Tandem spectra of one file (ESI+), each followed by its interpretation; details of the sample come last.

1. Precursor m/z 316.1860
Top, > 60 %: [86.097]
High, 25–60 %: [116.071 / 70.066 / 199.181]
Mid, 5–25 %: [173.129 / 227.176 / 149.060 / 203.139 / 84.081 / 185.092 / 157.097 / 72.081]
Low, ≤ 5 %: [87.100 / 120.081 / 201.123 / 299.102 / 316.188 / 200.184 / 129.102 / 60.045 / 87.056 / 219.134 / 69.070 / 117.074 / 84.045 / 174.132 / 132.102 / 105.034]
Tentatively Ser-Leu-Pro, CC(C)CC(NC(=O)C(N)CO)C(=O)N1CCCC1C(=O)O or a related isomer (C14H25N3O5, [M+H]+). Class: Carboxylic acids and derivatives. Confidence 0.52. Retention 1.6 min.
Peak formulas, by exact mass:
- 316.188: C14H26N3O5+ (precursor)
- 227.176: C12H23N2O2+ loss of C2H3NO3
- 203.139: C9H19N2O3+ loss of C5H7NO2
- 201.123: C9H17N2O3+ loss of C5H9NO2
- 199.181: C11H23N2O+ loss of C3H3NO4
- 185.092: C8H13N2O3+ loss of C6H13NO2
- 173.129: C8H17N2O2+ loss of C6H9NO3
- 157.097: C7H13N2O2+ loss of C7H13NO3
- 149.060: C9H9O2+ loss of C5H17N3O3
- 116.071: C5H10NO2+
- 86.097: C5H12N+
- 84.081: C5H10N+
- 72.081: C4H10N+
- 70.066: C4H8N+
Ranked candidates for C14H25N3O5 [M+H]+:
- Ser-Ile-Pro, CCC(C)C(NC(=O)C(N)CO)C(=O)N1CCCC1C(=O)O 0.17
- Ser-Leu-Pro, CC(C)CC(NC(=O)C(N)CO)C(=O)N1CCCC1C(=O)O 0.05
- Ile-Ser-Pro, CCC(C)C(N)C(=O)NC(CO)C(=O)N1CCCC1C(=O)O 0.05
- something else 0.73

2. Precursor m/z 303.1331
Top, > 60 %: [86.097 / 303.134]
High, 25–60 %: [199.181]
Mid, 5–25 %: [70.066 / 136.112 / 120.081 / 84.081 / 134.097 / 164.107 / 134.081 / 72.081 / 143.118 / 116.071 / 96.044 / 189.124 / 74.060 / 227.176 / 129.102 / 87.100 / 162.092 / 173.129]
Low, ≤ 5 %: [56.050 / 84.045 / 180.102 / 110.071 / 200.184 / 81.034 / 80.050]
[M+H]+ of C16H18N2O4; best candidate, uncertain: Aspergillspin B, OCC(O)C(O)CC(O)c1nccc2c1[nH]c1ccccc12. This scan alone may not settle the call. Confidence 0.51. Retention 1.6 min.
Peak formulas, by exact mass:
- 303.134: C16H19N2O4+ (precursor)
- 180.102: C10H14NO2+ loss of C6H5NO2
- 164.107: C10H14NO+ loss of C6H5NO3
- 162.092: C10H12NO+ loss of C6H7NO3
- 136.112: C9H14N+ loss of C7H5NO4
- 134.097: C9H12N+ loss of C7H7NO4
- 134.081: C5H12NO3+ loss of C11H7NO
- 129.102: C6H13N2O+ loss of C10H6O3
- 116.071: C5H10NO2+ loss of C11H9NO2
- 96.044: C5H6NO+
- 86.097: C5H12N+
- 84.081: C5H10N+
- 84.045: C4H6NO+
- 81.034: C5H5O+
- 74.060: C3H8NO+
- 72.081: C4H10N+
- 70.066: C4H8N+
- 56.050: C3H6N+
Ranked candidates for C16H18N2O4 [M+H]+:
- Aspergillspin B, OCC(O)C(O)CC(O)c1nccc2c1[nH]c1ccccc12 0.51
- something else 0.49

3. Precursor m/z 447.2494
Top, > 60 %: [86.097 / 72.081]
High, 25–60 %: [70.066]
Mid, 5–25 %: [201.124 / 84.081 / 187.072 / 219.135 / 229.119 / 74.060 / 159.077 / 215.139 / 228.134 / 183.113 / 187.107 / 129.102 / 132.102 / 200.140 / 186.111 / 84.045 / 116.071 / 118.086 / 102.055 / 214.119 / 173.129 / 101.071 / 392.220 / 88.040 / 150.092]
Fragments with one fitting formula: 118.086 C5H12NO2+, 116.071 C5H10NO2+, 102.055 C4H8NO2+, 101.071 C4H9N2O+, 88.040 C3H6NO2+, 86.097 C5H12N+, 84.081 C5H10N+, 84.045 C4H6NO+, 74.060 C3H8NO+, 72.081 C4H10N+, 70.066 C4H8N+. Formula candidates: C24H35N2O6+ (score 0.25, explains 96%). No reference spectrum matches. Retention 1.6 min.

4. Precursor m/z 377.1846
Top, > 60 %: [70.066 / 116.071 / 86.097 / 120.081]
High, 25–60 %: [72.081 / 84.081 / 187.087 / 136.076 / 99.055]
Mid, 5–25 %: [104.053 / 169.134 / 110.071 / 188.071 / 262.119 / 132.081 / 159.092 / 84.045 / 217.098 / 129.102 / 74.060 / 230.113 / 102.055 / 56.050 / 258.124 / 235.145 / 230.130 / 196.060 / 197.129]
C15H29N4O5S+; most likely C15H28N4O5S as [M+H]+. No structure assigned. This scan alone may not settle the call. Confidence 0.82. Retention 1.6 min.
Peak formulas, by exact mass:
- 262.119: C13H16N3O3+ loss of C2H13NO2S
- 258.124: C14H16N3O2+ loss of CH13NO3S
- 235.145: C13H19N2O2+ loss of C2H10N2O3S
- 230.130: C13H16N3O+ loss of C2H13NO4S
- 230.113: C9H16N3O4+ loss of C6H13NOS
- 217.098: C12H13N2O2+ loss of C3H16N2O3S
- 197.129: C10H17N2O2+ loss of C5H12N2O3S
- 196.060: C9H10NO4+ loss of C6H19N3OS
- 188.071: C11H10NO2+ loss of C4H19N3O3S
- 187.087: C11H11N2O+ loss of C4H18N2O4S
- 169.134: C9H17N2O+
- 159.092: C10H11N2+
- 136.076: C8H10NO+
- 132.081: C9H10N+
- 129.102: C6H13N2O+
- 116.071: C5H10NO2+
- 110.071: C5H8N3+
- 104.053: C4H10NS+
- 102.055: C4H8NO2+
- 99.055: C4H7N2O+
- 86.097: C5H12N+
- 84.081: C5H10N+
- 84.045: C4H6NO+
- 74.060: C3H8NO+
- 72.081: C4H10N+
- 70.066: C4H8N+
- 56.050: C3H6N+

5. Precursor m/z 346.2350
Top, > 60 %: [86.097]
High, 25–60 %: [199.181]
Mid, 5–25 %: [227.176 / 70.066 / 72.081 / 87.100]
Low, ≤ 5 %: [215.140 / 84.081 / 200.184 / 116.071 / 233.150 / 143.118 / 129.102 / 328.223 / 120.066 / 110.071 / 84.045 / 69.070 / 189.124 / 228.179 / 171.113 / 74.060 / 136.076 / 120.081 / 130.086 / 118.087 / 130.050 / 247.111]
Tentatively Leu-Leu-Thr, CC(C)CC(N)C(=O)NC(CC(C)C)C(=O)NC(C(=O)O)C(C)O or a related isomer (C16H31N3O5, [M+H]+). Confidence 0.51. Retention 1.6 min.
Peak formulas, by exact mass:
- 227.176: C12H23N2O2+ loss of C4H9NO3
- 215.140: C10H19N2O3+ loss of C6H13NO2
- 199.181: C11H23N2O+ loss of C5H9NO4
- 86.097: C5H12N+
- 84.081: C5H10N+
- 72.081: C4H10N+
- 70.066: C4H8N+

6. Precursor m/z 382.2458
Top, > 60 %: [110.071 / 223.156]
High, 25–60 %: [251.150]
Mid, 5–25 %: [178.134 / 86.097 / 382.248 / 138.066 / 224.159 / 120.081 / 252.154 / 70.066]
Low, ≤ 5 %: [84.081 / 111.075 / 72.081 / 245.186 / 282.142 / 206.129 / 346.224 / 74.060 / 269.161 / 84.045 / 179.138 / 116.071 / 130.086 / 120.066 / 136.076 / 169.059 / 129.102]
Tentatively CCC(C)C(NC(=O)C(NC(=O)C(N)Cc1cnc[nH]1)C(C)CC)C(=O)O or a related isomer (C18H31N5O4, [M+H]+). Confidence 0.52. Retention 1.6 min.
Peak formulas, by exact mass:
- 382.248: C18H32N5O4+ (precursor)
- 251.150: C12H19N4O2+ loss of C6H13NO2
- 245.186: C12H25N2O3+ loss of C6H7N3O
- 223.156: C11H19N4O+ loss of C7H13NO3
- 178.134: C10H16N3+
- 138.066: C6H8N3O+
- 110.071: C5H8N3+
- 86.097: C5H12N+
- 84.081: C5H10N+
- 72.081: C4H10N+
- 70.066: C4H8N+
Ranked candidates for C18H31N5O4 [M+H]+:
- CC(C)CC(NC(=O)C(CC(C)C)NC(=O)C(N)Cc1cnc[nH]1)C(=O)O 0.16
- CCC(C)C(NC(=O)C(CC(C)C)NC(=O)C(N)Cc1cnc[nH]1)C(=O)O 0.08
- CCC(C)C(NC(=O)C(NC(=O)C(N)Cc1cnc[nH]1)C(C)CC)C(=O)O 0.08
- CCC(C)C(NC(=O)C(N)Cc1cnc[nH]1)C(=O)NC(CC(C)C)C(=O)O 0.06
- something else 0.62

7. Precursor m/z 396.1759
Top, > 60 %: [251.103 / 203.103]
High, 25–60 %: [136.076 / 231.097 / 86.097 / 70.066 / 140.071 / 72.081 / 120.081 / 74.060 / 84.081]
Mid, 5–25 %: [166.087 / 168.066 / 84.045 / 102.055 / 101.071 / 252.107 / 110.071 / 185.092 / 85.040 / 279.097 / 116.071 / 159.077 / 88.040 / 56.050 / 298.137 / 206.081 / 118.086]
Tentatively Asp-Tyr-Val, CC(C)C(NC(=O)C(Cc1ccc(O)cc1)NC(=O)C(N)CC(=O)O)C(=O)O or a related isomer (C18H25N3O7, [M+H]+). Confidence 0.52. Retention 1.6 min.
Peak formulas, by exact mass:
- 279.097: C13H15N2O5+ loss of C5H11NO2
- 251.103: C12H15N2O4+ loss of C6H11NO3
- 231.097: C9H15N2O5+ loss of C9H11NO2
- 206.081: C11H12NO3+ loss of C7H14N2O4
- 203.103: C8H15N2O4+ loss of C10H11NO3
- 185.092: C8H13N2O3+
- 168.066: C8H10NO3+
- 166.087: C9H12NO2+
- 159.077: C6H11N2O3+
- 140.071: C7H10NO2+
- 136.076: C8H10NO+
- 118.086: C5H12NO2+
- 116.071: C5H10NO2+
- 110.071: C5H8N3+
- 102.055: C4H8NO2+
- 101.071: C4H9N2O+
- 88.040: C3H6NO2+
- 86.097: C5H12N+
- 85.040: C3H5N2O+
- 84.081: C5H10N+
- 84.045: C4H6NO+
- 74.060: C3H8NO+
- 72.081: C4H10N+
- 70.066: C4H8N+
- 56.050: C3H6N+
Ranked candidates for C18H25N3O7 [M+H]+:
- Asp-Tyr-Val, CC(C)C(NC(=O)C(Cc1ccc(O)cc1)NC(=O)C(N)CC(=O)O)C(=O)O 0.39
- something else 0.61

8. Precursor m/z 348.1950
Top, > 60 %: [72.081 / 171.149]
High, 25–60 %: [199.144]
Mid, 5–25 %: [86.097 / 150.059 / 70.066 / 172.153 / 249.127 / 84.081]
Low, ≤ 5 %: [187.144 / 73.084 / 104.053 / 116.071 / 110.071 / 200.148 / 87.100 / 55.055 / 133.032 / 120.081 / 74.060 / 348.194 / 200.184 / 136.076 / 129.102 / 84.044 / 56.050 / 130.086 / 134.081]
Tentatively Val-Val-Met, CSCCC(NC(=O)C(NC(=O)C(N)C(C)C)C(C)C)C(=O)O or a related isomer (C15H29N3O4S, [M+H]+). Confidence 0.55. Retention 1.7 min.
Peak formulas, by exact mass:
- 348.194: C15H30N3O4S+ (precursor)
- 249.127: C10H21N2O3S+ loss of C5H9NO
- 199.144: C10H19N2O2+ loss of C5H11NO2S
- 187.144: C9H19N2O2+ loss of C6H11NO2S
- 171.149: C9H19N2O+ loss of C6H11NO3S
- 150.059: C5H12NO2S+ loss of C10H18N2O2
- 86.097: C5H12N+
- 84.081: C5H10N+
- 72.081: C4H10N+
- 70.066: C4H8N+
Ranked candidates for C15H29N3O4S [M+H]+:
- Val-Val-Met, CSCCC(NC(=O)C(NC(=O)C(N)C(C)C)C(C)C)C(=O)O 0.55
- something else 0.45

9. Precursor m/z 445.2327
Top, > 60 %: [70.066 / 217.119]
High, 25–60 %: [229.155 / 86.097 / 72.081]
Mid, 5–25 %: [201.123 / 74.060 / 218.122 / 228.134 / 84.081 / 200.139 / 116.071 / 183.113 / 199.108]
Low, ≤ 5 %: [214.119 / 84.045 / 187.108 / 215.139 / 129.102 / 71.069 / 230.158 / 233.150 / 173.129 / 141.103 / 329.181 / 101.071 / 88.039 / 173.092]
C19H33N4O8+; most likely C19H32N4O8 as [M+H]+. No structure assigned. This scan alone may not settle the call. Confidence 0.78. Retention 1.7 min.
Peak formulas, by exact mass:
- 229.155: C11H21N2O3+
- 228.134: C10H18N3O3+
- 217.119: C9H17N2O4+
- 215.139: C10H19N2O3+
- 214.119: C9H16N3O3+
- 201.123: C9H17N2O3+
- 200.139: C9H18N3O2+
- 199.108: C9H15N2O3+
- 187.108: C8H15N2O3+
- 183.113: C9H15N2O2+
- 129.102: C6H13N2O+
- 116.071: C5H10NO2+
- 86.097: C5H12N+
- 84.081: C5H10N+
- 84.045: C4H6NO+
- 74.060: C3H8NO+
- 72.081: C4H10N+
- 70.066: C4H8N+

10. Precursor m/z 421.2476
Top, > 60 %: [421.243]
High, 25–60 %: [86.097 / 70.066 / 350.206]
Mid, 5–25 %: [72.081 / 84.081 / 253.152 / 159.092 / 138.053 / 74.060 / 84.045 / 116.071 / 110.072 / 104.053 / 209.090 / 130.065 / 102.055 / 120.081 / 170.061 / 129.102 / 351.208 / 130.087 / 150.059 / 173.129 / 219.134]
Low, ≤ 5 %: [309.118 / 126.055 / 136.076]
Fragments with one fitting formula: 159.092 C10H11N2+, 130.065 C9H8N+, 116.071 C5H10NO2+, 102.055 C4H8NO2+, 86.097 C5H12N+, 84.081 C5H10N+, 84.045 C4H6NO+, 74.060 C3H8NO+, 72.081 C4H10N+, 70.066 C4H8N+. No formula scored well. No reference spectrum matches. Retention 1.7 min.

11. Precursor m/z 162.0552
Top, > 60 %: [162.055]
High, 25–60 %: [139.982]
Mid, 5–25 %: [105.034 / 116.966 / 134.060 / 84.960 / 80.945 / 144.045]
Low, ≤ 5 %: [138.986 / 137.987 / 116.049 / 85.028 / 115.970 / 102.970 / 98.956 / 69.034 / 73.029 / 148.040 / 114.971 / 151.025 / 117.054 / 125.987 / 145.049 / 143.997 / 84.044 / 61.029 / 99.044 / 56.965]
C9H8NO2+; most likely C9H7NO2 as [M+H]+. No structure assigned. Retention 1.7 min.

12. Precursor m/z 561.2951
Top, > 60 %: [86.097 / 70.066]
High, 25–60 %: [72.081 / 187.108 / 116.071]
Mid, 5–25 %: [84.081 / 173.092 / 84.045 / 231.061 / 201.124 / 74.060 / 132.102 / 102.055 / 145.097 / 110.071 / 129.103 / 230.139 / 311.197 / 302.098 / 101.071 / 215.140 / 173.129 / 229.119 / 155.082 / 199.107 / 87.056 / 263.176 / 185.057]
Ion formula probably C28H41N4O8+. Another ion of the same compound would help confirm this. Confidence 0.63. Retention 1.7 min.
Peak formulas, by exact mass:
- 311.197: C16H27N2O4+
- 263.176: C15H23N2O2+
- 231.061: C8H11N2O6+
- 230.139: C11H20NO4+
- 229.119: C10H17N2O4+
- 215.140: C10H19N2O3+
- 201.124: C9H17N2O3+
- 199.107: C9H15N2O3+
- 187.108: C8H15N2O3+
- 185.057: C7H9N2O4+
- 173.129: C8H17N2O2+
- 173.092: C7H13N2O3+
- 155.082: C7H11N2O2+
- 145.097: C6H13N2O2+
- 132.102: C6H14NO2+
- 129.103: C6H13N2O+
- 116.071: C5H10NO2+
- 110.071: C5H8N3+
- 102.055: C4H8NO2+
- 101.071: C4H9N2O+
- 87.056: C3H7N2O+
- 86.097: C5H12N+
- 84.081: C5H10N+
- 84.045: C4H6NO+
- 74.060: C3H8NO+
- 72.081: C4H10N+
- 70.066: C4H8N+

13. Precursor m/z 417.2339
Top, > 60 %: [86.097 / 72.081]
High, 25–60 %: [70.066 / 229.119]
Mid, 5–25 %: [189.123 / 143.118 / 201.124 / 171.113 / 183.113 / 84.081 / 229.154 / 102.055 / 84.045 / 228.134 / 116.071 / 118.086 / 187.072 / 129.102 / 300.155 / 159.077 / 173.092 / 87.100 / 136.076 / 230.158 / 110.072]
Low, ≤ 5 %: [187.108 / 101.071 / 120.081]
C18H33N4O7+; most likely C18H32N4O7 as [M+H]+. No structure assigned. This scan alone may not settle the call. Confidence 0.92. Retention 1.7 min.
Peak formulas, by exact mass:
- 300.155: C13H22N3O5+ loss of C5H11NO2
- 229.154: C11H21N2O3+ loss of C7H12N2O4
- 229.119: C10H17N2O4+ loss of C8H16N2O3
- 228.134: C10H18N3O3+ loss of C8H15NO4
- 201.124: C9H17N2O3+
- 189.123: C8H17N2O3+
- 187.108: C8H15N2O3+
- 187.072: C7H11N2O4+
- 183.113: C9H15N2O2+
- 173.092: C7H13N2O3+
- 171.113: C8H15N2O2+
- 159.077: C6H11N2O3+
- 143.118: C7H15N2O+
- 136.076: C8H10NO+
- 129.102: C6H13N2O+
- 118.086: C5H12NO2+
- 116.071: C5H10NO2+
- 110.072: C5H8N3+
- 102.055: C4H8NO2+
- 101.071: C4H9N2O+
- 86.097: C5H12N+
- 84.081: C5H10N+
- 84.045: C4H6NO+
- 72.081: C4H10N+
- 70.066: C4H8N+

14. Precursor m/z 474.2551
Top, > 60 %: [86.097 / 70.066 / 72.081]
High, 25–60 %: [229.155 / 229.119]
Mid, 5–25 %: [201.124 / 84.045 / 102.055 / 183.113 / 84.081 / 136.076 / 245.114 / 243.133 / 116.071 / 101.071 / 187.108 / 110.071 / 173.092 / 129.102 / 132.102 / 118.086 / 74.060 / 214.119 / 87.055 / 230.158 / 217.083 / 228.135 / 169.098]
Ion formula probably C20H36N5O8+. Confidence 0.51. Retention 1.7 min.
Peak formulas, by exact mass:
- 245.114: C10H17N2O5+
- 229.155: C11H21N2O3+
- 229.119: C10H17N2O4+
- 228.135: C10H18N3O3+
- 217.083: C8H13N2O5+
- 214.119: C9H16N3O3+
- 201.124: C9H17N2O3+
- 187.108: C8H15N2O3+
- 183.113: C9H15N2O2+
- 173.092: C7H13N2O3+
- 169.098: C8H13N2O2+
- 136.076: C8H10NO+
- 132.102: C6H14NO2+
- 129.102: C6H13N2O+
- 118.086: C5H12NO2+
- 116.071: C5H10NO2+
- 110.071: C5H8N3+
- 102.055: C4H8NO2+
- 101.071: C4H9N2O+
- 87.055: C3H7N2O+
- 86.097: C5H12N+
- 84.081: C5H10N+
- 84.045: C4H6NO+
- 74.060: C3H8NO+
- 72.081: C4H10N+
- 70.066: C4H8N+

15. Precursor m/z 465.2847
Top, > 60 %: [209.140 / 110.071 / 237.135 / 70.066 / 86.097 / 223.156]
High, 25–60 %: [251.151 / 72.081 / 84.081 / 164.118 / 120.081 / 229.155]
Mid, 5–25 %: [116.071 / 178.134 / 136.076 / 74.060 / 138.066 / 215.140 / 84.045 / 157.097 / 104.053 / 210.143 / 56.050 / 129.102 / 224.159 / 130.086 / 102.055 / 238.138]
Ion formula probably C22H37N6O5+. This spectrum alone may not be enough to confirm it. Confidence 0.53. Retention 1.7 min.
Peak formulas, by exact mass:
- 251.151: C12H19N4O2+
- 237.135: C11H17N4O2+
- 229.155: C11H21N2O3+
- 215.140: C10H19N2O3+
- 178.134: C10H16N3+
- 164.118: C9H14N3+
- 157.097: C7H13N2O2+
- 138.066: C6H8N3O+
- 136.076: C8H10NO+
- 130.086: C6H12NO2+
- 129.102: C6H13N2O+
- 116.071: C5H10NO2+
- 110.071: C5H8N3+
- 102.055: C4H8NO2+
- 86.097: C5H12N+
- 84.081: C5H10N+
- 84.045: C4H6NO+
- 74.060: C3H8NO+
- 72.081: C4H10N+
- 70.066: C4H8N+
- 56.050: C3H6N+

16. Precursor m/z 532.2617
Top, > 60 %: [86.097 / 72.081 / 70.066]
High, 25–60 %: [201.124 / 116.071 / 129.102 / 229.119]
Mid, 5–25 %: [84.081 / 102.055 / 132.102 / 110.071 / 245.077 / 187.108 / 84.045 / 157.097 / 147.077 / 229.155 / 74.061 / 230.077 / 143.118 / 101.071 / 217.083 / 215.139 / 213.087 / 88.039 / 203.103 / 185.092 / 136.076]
C22H38N5O10+; most likely C22H37N5O10 as [M+H]+. No structure assigned. This scan alone may not settle the call. Confidence 0.90. Retention 1.7 min.
Peak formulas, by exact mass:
- 245.077: C9H13N2O6+
- 230.077: C8H12N3O5+
- 229.155: C11H21N2O3+
- 229.119: C10H17N2O4+
- 217.083: C8H13N2O5+
- 215.139: C10H19N2O3+
- 213.087: C9H13N2O4+
- 203.103: C8H15N2O4+
- 201.124: C9H17N2O3+
- 187.108: C8H15N2O3+
- 185.092: C8H13N2O3+
- 157.097: C7H13N2O2+
- 147.077: C5H11N2O3+
- 143.118: C7H15N2O+
- 136.076: C8H10NO+
- 132.102: C6H14NO2+
- 129.102: C6H13N2O+
- 116.071: C5H10NO2+
- 110.071: C5H8N3+
- 102.055: C4H8NO2+
- 101.071: C4H9N2O+
- 88.039: C3H6NO2+
- 86.097: C5H12N+
- 84.081: C5H10N+
- 84.045: C4H6NO+
- 74.061: C3H8NO+
- 72.081: C4H10N+
- 70.066: C4H8N+

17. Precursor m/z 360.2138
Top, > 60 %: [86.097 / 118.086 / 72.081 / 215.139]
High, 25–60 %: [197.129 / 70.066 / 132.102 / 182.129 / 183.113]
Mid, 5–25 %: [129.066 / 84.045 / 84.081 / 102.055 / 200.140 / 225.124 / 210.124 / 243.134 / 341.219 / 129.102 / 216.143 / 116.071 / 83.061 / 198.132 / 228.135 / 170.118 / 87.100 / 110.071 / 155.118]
Tentatively Glu-Ile-Val, CCC(C)C(NC(=O)C(N)CCC(=O)O)C(=O)NC(C(=O)O)C(C)C or a related isomer (C16H29N3O6, [M+H]+). Class: Polypeptides. Confidence 0.51. Retention 1.7 min.
Peak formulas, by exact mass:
- 243.134: C11H19N2O4+ loss of C5H11NO2
- 228.135: C10H18N3O3+ loss of C6H12O3
- 225.124: C11H17N2O3+ loss of C5H13NO3
- 215.139: C10H19N2O3+ loss of C6H11NO3
- 210.124: C10H16N3O2+ loss of C6H14O4
- 200.140: C9H18N3O2+ loss of C7H12O4
- 197.129: C10H17N2O2+ loss of C6H13NO4
- 183.113: C9H15N2O2+ loss of C7H15NO4
- 182.129: C9H16N3O+ loss of C7H14O5
- 170.118: C9H16NO2+ loss of C7H14N2O4
- 155.118: C8H15N2O+
- 132.102: C6H14NO2+
- 129.102: C6H13N2O+
- 129.066: C5H9N2O2+
- 118.086: C5H12NO2+
- 116.071: C5H10NO2+
- 110.071: C5H8N3+
- 102.055: C4H8NO2+
- 86.097: C5H12N+
- 84.081: C5H10N+
- 84.045: C4H6NO+
- 83.061: C4H7N2+
- 72.081: C4H10N+
- 70.066: C4H8N+
Ranked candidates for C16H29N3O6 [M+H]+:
- Glu-Ile-Val, CCC(C)C(NC(=O)C(N)CCC(=O)O)C(=O)NC(C(=O)O)C(C)C 0.34
- Glu-Leu-Val, CC(C)CC(NC(=O)C(N)CCC(=O)O)C(=O)NC(C(=O)O)C(C)C 0.09
- something else 0.57

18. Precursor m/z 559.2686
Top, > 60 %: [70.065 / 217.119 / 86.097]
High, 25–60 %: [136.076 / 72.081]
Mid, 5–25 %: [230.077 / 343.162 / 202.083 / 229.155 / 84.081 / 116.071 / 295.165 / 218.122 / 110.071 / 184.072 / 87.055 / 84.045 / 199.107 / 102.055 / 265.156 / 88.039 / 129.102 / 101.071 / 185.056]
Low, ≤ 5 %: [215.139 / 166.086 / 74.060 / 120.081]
C23H39N6O10+; most likely C23H38N6O10 as [M+H]+. No structure assigned. Confidence 0.78. Retention 1.7 min.
Peak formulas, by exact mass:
- 295.165: C15H23N2O4+
- 265.156: C14H21N2O3+
- 230.077: C8H12N3O5+
- 229.155: C11H21N2O3+
- 215.139: C10H19N2O3+
- 202.083: C7H12N3O4+
- 199.107: C9H15N2O3+
- 184.072: C7H10N3O3+
- 166.086: C9H12NO2+
- 136.076: C8H10NO+
- 129.102: C6H13N2O+
- 116.071: C5H10NO2+
- 110.071: C5H8N3+
- 102.055: C4H8NO2+
- 101.071: C4H9N2O+
- 88.039: C3H6NO2+
- 87.055: C3H7N2O+
- 86.097: C5H12N+
- 84.081: C5H10N+
- 84.045: C4H6NO+
- 74.060: C3H8NO+
- 72.081: C4H10N+
- 70.065: C4H8N+

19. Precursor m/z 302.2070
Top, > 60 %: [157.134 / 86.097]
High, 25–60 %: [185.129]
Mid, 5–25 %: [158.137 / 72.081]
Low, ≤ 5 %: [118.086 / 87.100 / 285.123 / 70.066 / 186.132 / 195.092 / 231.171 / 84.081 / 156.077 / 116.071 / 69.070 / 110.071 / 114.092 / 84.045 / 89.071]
Tentatively Ala-Ile-Val, CCC(C)C(NC(=O)C(C)N)C(=O)NC(C(=O)O)C(C)C or a related isomer (C14H27N3O4, [M+H]+). Confidence 0.58. Retention 1.7 min.
Peak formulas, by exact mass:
- 185.129: C9H17N2O2+ loss of C5H11NO2
- 157.134: C8H17N2O+ loss of C6H11NO3
- 118.086: C5H12NO2+ loss of C9H16N2O2
- 86.097: C5H12N+
- 72.081: C4H10N+
Ranked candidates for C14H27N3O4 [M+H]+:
- Ala-Ile-Val, CCC(C)C(NC(=O)C(C)N)C(=O)NC(C(=O)O)C(C)C 0.58
- Ala-Leu-Val, CC(C)CC(NC(=O)C(C)N)C(=O)NC(C(=O)O)C(C)C 0.06
- something else 0.36

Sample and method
Organism or sample type: Mus musculus
Instrument: Q Exactive
Method: C18 UHPLC, Q Exactive, positive mode
Strain: C57BL/6N
Material: feces
Data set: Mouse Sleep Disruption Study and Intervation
Keywords: Sleep Disruption
